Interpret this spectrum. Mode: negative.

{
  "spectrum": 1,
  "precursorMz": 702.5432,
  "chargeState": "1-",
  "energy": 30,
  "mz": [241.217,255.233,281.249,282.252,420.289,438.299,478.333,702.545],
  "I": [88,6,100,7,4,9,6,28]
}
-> C39H77NO7P-; most likely C39H78NO7P as [M-H]-. No structure assigned. Retention time: 15.2 min.
Fragment ions: m/z 241.217 C15H29O2-; m/z 255.233 C16H31O2-; m/z 281.249 C18H33O2-; m/z 420.289 C21H43NO5P-; m/z 438.299 C21H45NO6P-; m/z 702.545 precursor

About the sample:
Source: Caenorhabditis elegans
Mass spectrometer: Thermo Orbitrap ID-X Tribrid
Run details: time: day 1 adult; genotype: osm-8(dr170) ptr-23(dr180) double mutant; material: whole worms (day 1 adults); medium: NGM plates with OP50, 51 mM NaCl; method: negative mode lipidomics, C18; chromatography: Reversed phase; Thermo Accucore Vanquish C18+ UHPLC (100 x 2.1mm, 1.5um)
Study: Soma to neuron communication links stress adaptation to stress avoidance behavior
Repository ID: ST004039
